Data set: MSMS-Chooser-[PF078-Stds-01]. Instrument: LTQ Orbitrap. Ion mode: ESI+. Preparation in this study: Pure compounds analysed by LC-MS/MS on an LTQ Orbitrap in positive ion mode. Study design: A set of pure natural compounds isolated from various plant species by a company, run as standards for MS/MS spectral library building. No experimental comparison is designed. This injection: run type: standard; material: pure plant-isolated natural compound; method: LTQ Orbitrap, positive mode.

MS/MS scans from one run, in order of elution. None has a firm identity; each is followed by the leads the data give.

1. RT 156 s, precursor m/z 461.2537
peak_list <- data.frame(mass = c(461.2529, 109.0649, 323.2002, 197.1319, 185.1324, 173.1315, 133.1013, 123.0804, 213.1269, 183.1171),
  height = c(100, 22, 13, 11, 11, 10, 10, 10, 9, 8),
  annotation = c("precursor", "C7H9O+", "C22H27O2+", "C15H17+", "C14H17+", "C13H17+", "C10H13+", "C8H11O+", "C15H17O+", "C14H15+"))
Result: Tentative composition C26H37O7+. (p = 0.60)

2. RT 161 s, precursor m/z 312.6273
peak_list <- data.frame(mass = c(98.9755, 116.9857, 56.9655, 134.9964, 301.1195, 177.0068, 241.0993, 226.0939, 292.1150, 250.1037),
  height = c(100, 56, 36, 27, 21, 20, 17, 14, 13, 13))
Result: No confident formula. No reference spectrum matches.

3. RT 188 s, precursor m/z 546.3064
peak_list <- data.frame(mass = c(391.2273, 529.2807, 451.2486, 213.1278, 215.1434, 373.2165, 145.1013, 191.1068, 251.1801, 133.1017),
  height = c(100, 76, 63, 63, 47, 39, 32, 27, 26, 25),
  annotation = c(NA, "C30H41O8+", "C28H35O5+", "C15H17O+", "C15H19O+", NA, "C11H13+", "C12H15O2+", "C19H23+", "C10H13+"))
Result: C30H44NO8+; most likely C30H40O8 as [M+NH4]+. No structure assigned. (p = 0.99).
Chance of each structure for C30H40O8 [M+NH4]+: CC(=O)OC1CC(OC(C)=O)C2(C)C3C(OCC13C)C(O)C1(C)C2CCC2(C)C(c3ccoc3)CC3OC321 (in silico), p=0.07; CC(=O)OC1CC(OC(C)=O)C2(C)C3C(OCC13C)C(O)C1(C)C3=C(C)C(c4ccoc4)CC3OCCC12, p=0.06; CC(=O)OC1CC(OC(C)=O)C2(C)C3C(OCC13C)C(O)C1(C)C3=CCC(c4ccoc4)C3(C)OCCC12, p=0.05; CC(=O)OC1CC(O)C2(C)C3C(OCC13C)C(O)C1(C)C3=CCC(c4ccoc4)C3(C)C(OC(C)=O)CC12, p=0.03; something else, p=0.79

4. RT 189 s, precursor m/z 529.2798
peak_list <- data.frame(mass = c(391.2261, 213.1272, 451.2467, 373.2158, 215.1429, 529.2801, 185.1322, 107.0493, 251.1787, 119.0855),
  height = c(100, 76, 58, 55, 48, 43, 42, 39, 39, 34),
  annotation = c("C26H31O3+", "C15H17O+", "C28H35O5+", NA, "C15H19O+", "precursor", "C14H17+", "C7H7O+", "C19H23+", "C9H11+"))
Result: C30H41O8+; most likely C30H40O8 as [M+H]+. No structure assigned. (p = 0.81)

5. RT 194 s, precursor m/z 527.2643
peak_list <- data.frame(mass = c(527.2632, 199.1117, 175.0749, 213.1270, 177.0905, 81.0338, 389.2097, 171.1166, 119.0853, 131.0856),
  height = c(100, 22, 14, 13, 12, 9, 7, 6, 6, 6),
  annotation = c("precursor", "C14H15O+", "C11H11O2+", "C15H17O+", "C11H13O2+", "C5H5O+", "C26H29O3+", "C13H15+", "C9H11+", "C10H11+"))
Result: Tentative composition C30H39O8+. (p = 0.60).
Chance of each structure for C30H38O8 [M+H]+: Surenin, CC(=O)OC1C2C(C)(C)OC(=O)C=CC2(C)C2CCC3(C)C(c4ccoc4)CC4OC43C2(C)C1OC(C)=O, p=0.20; CC(=O)OC1C2C(C)(C)C(=O)C=CC2(C)C2CC(O)C3(C)C(c4ccoc4)CC4OC43C2(C)C1OC(C)=O, p=0.08; CC(=O)OC1OC(=O)C=C1C1CC(=O)C2C1(C)CCC1C3(C)C=CC(=O)C(C)(C)C3CC(OC(C)=O)C12C, p=0.07; CC(=O)OC1C2C(C)(C)C(=O)C=CC2(C)C2C(O)CC3(C)C(c4ccoc4)CC4OC43C2(C)C1OC(C)=O, p=0.05; something else, p=0.60

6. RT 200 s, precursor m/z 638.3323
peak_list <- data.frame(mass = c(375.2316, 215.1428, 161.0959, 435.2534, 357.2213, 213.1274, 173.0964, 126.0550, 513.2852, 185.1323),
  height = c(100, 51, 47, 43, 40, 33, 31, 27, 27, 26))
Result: Mass differences fit C8H13NO5 to 435.2534. Formula candidates: C36H48NO9+ (score 0.13, explains 100%). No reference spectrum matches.

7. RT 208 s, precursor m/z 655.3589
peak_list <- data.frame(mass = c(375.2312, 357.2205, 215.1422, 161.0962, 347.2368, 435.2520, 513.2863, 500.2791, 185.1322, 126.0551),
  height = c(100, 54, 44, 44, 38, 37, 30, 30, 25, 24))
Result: Formula candidates: C36H51N2O9+ (score 0.24, explains 100%). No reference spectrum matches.

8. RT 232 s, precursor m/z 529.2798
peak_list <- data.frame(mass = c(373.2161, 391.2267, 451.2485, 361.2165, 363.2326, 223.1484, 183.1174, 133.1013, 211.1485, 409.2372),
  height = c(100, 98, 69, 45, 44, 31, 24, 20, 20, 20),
  annotation = c(NA, "C26H31O3+", "C28H35O5+", "C25H29O2+", "C25H31O2+", "C17H19+", "C14H15+", "C10H13+", "C16H19+", "C26H33O4+"))
Result: C30H41O8+; most likely C30H40O8 as [M+H]+. No structure assigned. (p = 0.85)

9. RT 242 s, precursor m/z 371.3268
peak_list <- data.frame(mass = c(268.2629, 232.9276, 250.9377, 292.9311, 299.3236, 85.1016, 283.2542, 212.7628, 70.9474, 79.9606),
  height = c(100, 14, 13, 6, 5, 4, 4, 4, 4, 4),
  annotation = c("C17H34NO+", NA, NA, NA, NA, "C6H13+", NA, NA, NA, NA))
Result: Tentative composition C21H43N2O3+. (p = 0.84)

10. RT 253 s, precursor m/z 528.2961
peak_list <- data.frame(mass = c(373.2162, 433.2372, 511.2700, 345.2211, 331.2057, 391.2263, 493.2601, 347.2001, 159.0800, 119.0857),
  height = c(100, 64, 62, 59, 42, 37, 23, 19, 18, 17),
  annotation = c(NA, "C28H33O4+", "C30H39O7+", "C25H29O+", "C24H27O+", "C26H31O3+", "C30H37O6+", "C24H27O2+", "C11H11O+", "C9H11+"))
Result: Tentative composition C30H42NO7+. (p = 0.80)

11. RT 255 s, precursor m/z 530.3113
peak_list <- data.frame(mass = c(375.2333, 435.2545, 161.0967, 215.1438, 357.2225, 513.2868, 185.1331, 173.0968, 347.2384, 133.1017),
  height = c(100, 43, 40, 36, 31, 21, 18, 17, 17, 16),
  annotation = c(NA, "C28H35O4+", "C11H13O+", "C15H19O+", NA, "C30H41O7+", "C14H17+", "C12H13O+", "C25H31O+", "C10H13+"))
Result: C30H44NO7+; most likely C30H40O7 as [M+NH4]+. No structure assigned. (p = 1.00).
Chance of each structure for C30H40O7 [M+NH4]+: 1,3-diacetylvilasinin, CC(=O)OC1CC(OC(C)=O)C2(C)C3C(OCC13C)C(O)C1(C)C3=CCC(c4ccoc4)C3(C)CCC12, p=0.10; something else, p=0.90

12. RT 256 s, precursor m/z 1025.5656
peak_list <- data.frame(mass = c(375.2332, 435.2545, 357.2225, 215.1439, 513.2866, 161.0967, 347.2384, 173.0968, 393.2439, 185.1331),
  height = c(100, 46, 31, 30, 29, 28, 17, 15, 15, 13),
  annotation = c("C26H31O2+", "C28H35O4+", "C26H29O+", "C15H19O+", "C30H41O7+", "C11H13O+", "C25H31O+", "C12H13O+", "C26H33O3+", "C14H17+"))
Result: Tentative composition C60H81O14+. Another ion of the same compound would help confirm this. (p = 0.53)

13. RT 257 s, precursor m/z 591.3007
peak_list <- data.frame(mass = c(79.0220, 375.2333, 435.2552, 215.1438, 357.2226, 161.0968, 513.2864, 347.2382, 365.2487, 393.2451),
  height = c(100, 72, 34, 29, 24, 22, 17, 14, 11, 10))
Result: No confident formula. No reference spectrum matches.

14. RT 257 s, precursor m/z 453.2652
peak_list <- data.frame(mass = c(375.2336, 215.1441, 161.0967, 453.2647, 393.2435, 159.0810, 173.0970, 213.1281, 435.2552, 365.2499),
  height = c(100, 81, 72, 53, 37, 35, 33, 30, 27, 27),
  annotation = c("C26H31O2+", "C15H19O+", "C11H13O+", "precursor", "C26H33O3+", "C11H11O+", "C12H13O+", "C15H17O+", "C28H35O4+", NA))
Result: Tentative composition C28H37O5+. (p = 0.85).
Chance of each structure for C28H36O5 [M+H]+: Nimonol, CC(=O)OC1C(O)C2C(C)(C)C(=O)C=CC2(C)C2CCC3(C)C(=CCC3c3ccoc3)C12C, p=0.22; CC(=O)OC1C2C(C)(C)C(=O)C=CC2(C)C2CCC3(C)C(c4ccoc4)CC4OC1C2(C)C43, p=0.09; CC(=O)OC1C2C(C)(C)C(=O)C=CC2(C)C2CCC3(C)C(=CCC3c3ccco3)C2(C)C1O, p=0.05; CC(=O)OC1C2C(C)(C)C(=O)C=CC2(C)C2CCC3(C)C(=CCC3c3ccoc3)C2(C)C1O, p=0.04; something else, p=0.60

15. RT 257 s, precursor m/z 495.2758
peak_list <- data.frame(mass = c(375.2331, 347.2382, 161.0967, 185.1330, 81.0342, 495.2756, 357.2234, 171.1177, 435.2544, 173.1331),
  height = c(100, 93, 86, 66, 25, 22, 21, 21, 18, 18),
  annotation = c("C26H31O2+", "C25H31O+", "C11H13O+", "C14H17+", "C5H5O+", "precursor", "C26H29O+", "C13H15+", "C28H35O4+", "C13H17+"))
Result: Tentative composition C30H39O6+. (p = 0.60).
Chance of each structure for C30H38O6 [M+H]+: Dysobinin, CC(=O)OC1C2C(C)(C)C(=O)C=CC2(C)C2CCC3(C)C(=CCC3c3ccoc3)C2(C)C1OC(C)=O, p=0.20; CC(=O)OC1CC2(C)C(=CCC2c2ccoc2)C2(C)C(OC(C)=O)CC3C(C)(C)C(=O)C=CC3(C)C12, p=0.05; something else, p=0.75

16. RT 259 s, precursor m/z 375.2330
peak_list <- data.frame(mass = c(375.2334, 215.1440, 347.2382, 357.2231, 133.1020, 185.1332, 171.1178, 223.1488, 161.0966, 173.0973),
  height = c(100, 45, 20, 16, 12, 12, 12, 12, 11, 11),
  annotation = c("precursor", "C15H19O+", "C25H31O+", "C26H29O+", "C10H13+", "C14H17+", "C13H15+", "C17H19+", "C11H13O+", NA))
Result: Tentative composition C26H31O2+. Another ion of the same compound would help confirm this. (p = 0.63)

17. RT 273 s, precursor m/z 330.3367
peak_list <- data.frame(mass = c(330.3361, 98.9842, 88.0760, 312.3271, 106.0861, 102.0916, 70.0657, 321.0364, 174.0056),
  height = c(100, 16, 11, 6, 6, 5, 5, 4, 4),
  annotation = c("precursor", NA, "C4H10NO+", "C20H42NO+", "C4H12NO2+", "C5H12NO+", "C4H8N+", NA, NA))
Result: Tentative composition C20H44NO2+. A better scan would help confirm this. (p = 0.90).
Chance of each structure: 2-[hexadecyl(2-hydroxyethyl)amino]ethanol, CCCCCCCCCCCCCCCCN(CCO)CCO as [M+H]+, p=0.14; eicosanoate, CCCCCCCCCCCCCCCCCCCC(=O)O as [M+NH4]+, p=0.04; something else, p=0.82

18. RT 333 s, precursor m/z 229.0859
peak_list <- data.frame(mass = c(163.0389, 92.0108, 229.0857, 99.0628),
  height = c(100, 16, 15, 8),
  annotation = c("C9H7O3+", NA, "precursor", NA))
Result: C14H13O3+; most likely C14H12O3 as [M+H]+. No structure assigned. (p = 0.80).
Chance of each structure: 7-(2-methylbut-3-yn-2-yloxy)chromen-2-one, C#CC(C)(C)Oc1ccc2ccc(=O)oc2c1 as [M+H]+, p=0.30; 7-(4-oxopentoxy)chromen-2-one, CC(=O)CCCOc1ccc2ccc(=O)oc2c1 as [M+H-H2O]+, p=0.03; something else, p=0.67

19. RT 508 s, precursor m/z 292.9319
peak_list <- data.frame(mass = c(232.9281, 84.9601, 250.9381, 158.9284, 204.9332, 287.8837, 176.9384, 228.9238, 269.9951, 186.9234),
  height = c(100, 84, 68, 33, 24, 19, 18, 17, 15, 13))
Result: Likely inorganic or metal-containing ion. (p = 0.80)
